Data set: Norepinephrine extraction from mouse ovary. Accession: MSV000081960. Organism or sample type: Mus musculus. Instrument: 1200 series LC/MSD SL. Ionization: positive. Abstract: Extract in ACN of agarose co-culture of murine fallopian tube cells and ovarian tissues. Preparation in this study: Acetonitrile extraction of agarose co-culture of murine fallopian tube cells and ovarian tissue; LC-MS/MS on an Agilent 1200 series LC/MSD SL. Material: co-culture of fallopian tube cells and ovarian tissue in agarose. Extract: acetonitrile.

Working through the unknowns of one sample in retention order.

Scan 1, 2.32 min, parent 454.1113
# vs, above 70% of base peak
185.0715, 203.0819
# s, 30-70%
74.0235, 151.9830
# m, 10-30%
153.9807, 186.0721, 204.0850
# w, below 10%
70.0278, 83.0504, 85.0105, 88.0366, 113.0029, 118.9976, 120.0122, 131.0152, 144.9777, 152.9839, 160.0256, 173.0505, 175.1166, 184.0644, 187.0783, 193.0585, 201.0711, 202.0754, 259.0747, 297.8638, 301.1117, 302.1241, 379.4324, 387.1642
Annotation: Fragments with one fitting formula: 74.0235 C2H4NO2+. Ranked ion formulas (unconfirmed): C19H24N3O6S2+, score 0.10.

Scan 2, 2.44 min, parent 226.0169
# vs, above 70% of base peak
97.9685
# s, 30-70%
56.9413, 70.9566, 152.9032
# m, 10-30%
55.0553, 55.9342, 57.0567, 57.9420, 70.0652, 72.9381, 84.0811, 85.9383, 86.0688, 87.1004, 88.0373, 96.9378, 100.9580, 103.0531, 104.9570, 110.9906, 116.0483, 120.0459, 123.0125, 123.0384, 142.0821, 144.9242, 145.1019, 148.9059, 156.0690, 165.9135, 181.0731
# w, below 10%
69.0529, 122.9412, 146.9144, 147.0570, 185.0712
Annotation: Unassigned.

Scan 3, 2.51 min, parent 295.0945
# vs, above 70% of base peak
120.0443 [C7H6NO+], 176.0571 [C7H6N5O+]
# m, 10-30%
106.0373, 108.0560 [C5H6N3+], 121.0485
# w, below 10%
73.0107, 81.0461, 85.0120, 86.0966, 93.0708, 93.9755, 99.0536, 106.9953, 118.0888, 119.0363, 120.0782, 128.0521, 131.0149, 134.0417, 136.9296, 148.0596, 148.8357, 149.0411, 177.0550, 185.1287, 186.0897, 187.8953, 210.8107, 219.8546, 236.8347, 239.7877, 242.8031, 295.0924 [C14H11N6O2+ precursor]
Annotation: [M+H-H2O]+ of C14H12N6O3; best candidate, uncertain: Pteroic acid, Nc1nc(O)c2nc(CNc3ccc(C(=O)O)cc3)cnc2n1. Another ion of the same compound would help confirm this.

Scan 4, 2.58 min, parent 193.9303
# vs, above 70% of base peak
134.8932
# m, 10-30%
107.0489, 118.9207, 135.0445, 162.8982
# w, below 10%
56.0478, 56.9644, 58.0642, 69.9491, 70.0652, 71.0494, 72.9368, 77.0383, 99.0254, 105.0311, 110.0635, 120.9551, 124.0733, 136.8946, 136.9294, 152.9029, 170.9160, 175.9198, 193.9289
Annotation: Reads as inorganic or metal-containing ion.

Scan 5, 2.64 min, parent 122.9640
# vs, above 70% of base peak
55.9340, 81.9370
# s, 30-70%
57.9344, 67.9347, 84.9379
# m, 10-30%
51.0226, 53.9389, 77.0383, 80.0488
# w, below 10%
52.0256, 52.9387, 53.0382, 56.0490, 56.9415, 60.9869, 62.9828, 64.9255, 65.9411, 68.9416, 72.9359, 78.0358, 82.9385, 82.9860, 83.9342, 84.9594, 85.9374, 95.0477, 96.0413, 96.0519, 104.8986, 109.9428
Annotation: Reads as inorganic or metal-containing ion.

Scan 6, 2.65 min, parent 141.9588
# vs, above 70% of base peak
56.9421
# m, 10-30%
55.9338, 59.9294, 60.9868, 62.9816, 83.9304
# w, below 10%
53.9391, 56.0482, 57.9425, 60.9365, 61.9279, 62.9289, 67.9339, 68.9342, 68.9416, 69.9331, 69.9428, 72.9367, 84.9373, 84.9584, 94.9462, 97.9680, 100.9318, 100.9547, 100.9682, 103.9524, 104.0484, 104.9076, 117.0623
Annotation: Reads as inorganic or metal-containing ion.

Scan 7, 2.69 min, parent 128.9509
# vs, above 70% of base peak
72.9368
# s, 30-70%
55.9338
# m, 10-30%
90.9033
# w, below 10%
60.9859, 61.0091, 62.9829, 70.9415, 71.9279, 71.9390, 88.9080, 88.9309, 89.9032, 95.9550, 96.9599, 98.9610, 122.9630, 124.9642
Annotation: Reads as inorganic or metal-containing ion.

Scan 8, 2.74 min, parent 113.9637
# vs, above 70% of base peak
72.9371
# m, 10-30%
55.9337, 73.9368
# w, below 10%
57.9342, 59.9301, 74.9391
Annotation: Reads as inorganic or metal-containing ion.

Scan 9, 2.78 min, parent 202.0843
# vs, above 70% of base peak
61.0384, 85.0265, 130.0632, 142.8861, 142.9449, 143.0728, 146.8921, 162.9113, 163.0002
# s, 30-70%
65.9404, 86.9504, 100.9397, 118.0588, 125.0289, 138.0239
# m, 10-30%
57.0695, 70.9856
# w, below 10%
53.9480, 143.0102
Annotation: Composition C10H13NNaO2+; not identified further. Another ion of the same compound would help confirm this. Some main peaks are unassigned, so the spectrum may be mixed.

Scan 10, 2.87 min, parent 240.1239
# vs, above 70% of base peak
126.0543 [C6H8NO2+], 194.1171 [C11H16NO2+ (CH2O2 lost)]
# m, 10-30%
69.0704 [C5H9+], 86.0939, 125.0460 [C6H7NO2+•], 138.0540 [C7H8NO2+], 195.1195
# w, below 10%
59.0483, 70.0740, 73.0651, 74.0603 [C3H8NO+], 77.0041, 80.0513, 99.0427, 109.0542, 110.0335, 111.0421, 111.9653, 119.0852 [C9H11+], 124.0539, 127.0591, 130.0620, 131.0174, 136.0371, 137.0558, 139.0566, 149.0596 [C9H9O2+ (C3H9NO2 lost)], 151.0084, 175.9785, 177.9937, 196.1236, 198.0989, 205.9900, 207.9774, 213.0636, 222.1101
Annotation: Ion C12H18NO4+, likely [M+H]+ of C12H17NO4; structure open. Likely class: Carboxylic acids and derivatives.

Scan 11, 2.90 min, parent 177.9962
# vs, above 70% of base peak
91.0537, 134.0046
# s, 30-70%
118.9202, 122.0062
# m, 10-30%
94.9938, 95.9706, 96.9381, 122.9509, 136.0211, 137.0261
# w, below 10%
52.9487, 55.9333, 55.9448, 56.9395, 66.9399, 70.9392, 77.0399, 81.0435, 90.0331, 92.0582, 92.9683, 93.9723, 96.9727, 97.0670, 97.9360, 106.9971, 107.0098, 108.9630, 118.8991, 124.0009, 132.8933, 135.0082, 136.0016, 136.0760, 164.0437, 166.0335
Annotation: Best ion formula, uncertain: C8H4NO2S+. Some main peaks are unassigned, so the spectrum may be mixed.

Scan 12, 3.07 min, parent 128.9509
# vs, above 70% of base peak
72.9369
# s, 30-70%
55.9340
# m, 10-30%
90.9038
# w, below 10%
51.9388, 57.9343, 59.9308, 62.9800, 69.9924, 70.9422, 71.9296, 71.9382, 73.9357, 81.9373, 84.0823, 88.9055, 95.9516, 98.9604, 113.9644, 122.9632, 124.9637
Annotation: Reads as inorganic or metal-containing ion.

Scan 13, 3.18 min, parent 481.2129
# vs, above 70% of base peak
84.0805 [C5H10N+], 147.1127 [C6H15N2O2+]
# s, 30-70%
130.0869 [C6H12NO2+], 322.1780
# m, 10-30%
141.1021 [C7H13N2O+], 160.0434 [C6H10NO2S+], 176.0704 [C10H10NO2+], 204.1342 [C8H18N3O3+], 217.0659
# w, below 10%
57.0531, 70.0681, 72.0793, 85.0827, 92.0582, 98.0243 [C4H4NO2+], 114.0351, 116.0658, 129.1023 [C6H13N2O+], 148.0803, 148.1155, 158.1259, 173.0919 [C7H13N2O3+], 174.0589 [C7H12NO2S+], 177.0724, 197.1386, 202.0329, 218.0581, 220.0409, 232.0282, 295.2072, 304.1579, 305.1682, 313.0409, 323.1833, 335.1022 [C11H19N4O6S+], 399.1133
Annotation: [M+H]+ of C22H32N4O6S; best candidate, uncertain: penicilloyl polylysine, CC1(C)SC(C(NC(=O)Cc2ccccc2)C(=O)NCCCCC(N)C(=O)O)NC1C(=O)O. Likely class: Carboxylic acids and derivatives.
Structure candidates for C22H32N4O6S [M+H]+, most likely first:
0.51 penicilloyl polylysine, CC1(C)SC(C(NC(=O)Cc2ccccc2)C(=O)NCCCCC(N)C(=O)O)NC1C(=O)O
0.49 other

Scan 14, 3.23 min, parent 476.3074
# vs, above 70% of base peak
89.0597 [C4H9O2+ (*CCOCCO)]
# s, 30-70%
133.0841
# m, 10-30%
72.0798, 129.0987
# w, below 10%
55.0535 [C4H7+], 70.0378, 70.0653, 73.0659, 74.0596, 84.0805, 86.0923, 90.0639, 122.0696, 134.0903, 135.0930, 136.0731, 147.1084, 149.0632, 171.0728, 178.1302, 212.1055 [C14H14NO+], 217.0641, 249.1130 [C14H17O4+], 251.1487 [C11H23O6+ (*COCCOCCOCCOCCOCCO)], 256.9222, 263.8804, 298.1379, 325.1874, 337.1778, 338.1629, 353.8858, 359.2521, 361.7579, 362.1729, 455.7311, 457.3625
Annotation: Likely decaethylene glycol, OCCOCCOCCOCCOCCOCCOCCOCCOCCOCCO (C20H42O11, [M+NH4]+).
Structure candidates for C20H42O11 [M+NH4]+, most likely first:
0.78 decaethylene glycol, OCCOCCOCCOCCOCCOCCOCCOCCOCCOCCO
0.22 other

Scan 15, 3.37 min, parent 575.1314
# vs, above 70% of base peak
241.0316
# s, 30-70%
176.0708 [C10H10NO2+]
# m, 10-30%
122.0266 [C3H8NO2S+], 151.9832, 160.0421 [C6H10NO2S+], 217.0646, 242.0306, 335.1081, 416.0929
# w, below 10%
91.0542, 116.0701 [C5H10NO2+], 120.0792, 148.0761 [C9H10NO+], 154.0001, 177.0334, 177.0721, 178.0000, 195.0261, 196.0263 [C5H10NO5S+], 202.0332, 220.0415 [C11H10NO2S+], 243.0274, 280.0414, 295.0764, 296.0828, 297.0898, 298.0534, 298.0863, 304.7999, 317.0932, 318.0943, 336.1118, 382.2410, 417.0964, 418.0921, 481.7317
Annotation: [M+H]+ of C22H30N4O8S3; probably CC1(C)SC(C(NC(=O)Cc2ccccc2)C(=O)NC(CSSCC(N)C(=O)O)C(=O)O)NC1C(=O)O or a near isomer. Likely class: Carboxylic acids and derivatives.
Structure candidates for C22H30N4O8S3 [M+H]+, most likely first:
0.72 CC1(C)SC(C(NC(=O)Cc2ccccc2)C(=O)NC(CSSCC(N)C(=O)O)C(=O)O)NC1C(=O)O
0.28 other

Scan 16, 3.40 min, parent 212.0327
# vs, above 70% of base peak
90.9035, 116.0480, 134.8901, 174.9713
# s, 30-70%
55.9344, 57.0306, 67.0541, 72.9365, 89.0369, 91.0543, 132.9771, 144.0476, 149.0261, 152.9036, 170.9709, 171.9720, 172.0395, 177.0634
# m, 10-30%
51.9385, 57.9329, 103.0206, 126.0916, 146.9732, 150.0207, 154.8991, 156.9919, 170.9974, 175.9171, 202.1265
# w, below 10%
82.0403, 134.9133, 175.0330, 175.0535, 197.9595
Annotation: Composition C10H7NNaO3+; not identified further. Another ion of the same compound would help confirm this. Some main peaks are unassigned, so the spectrum may be mixed.
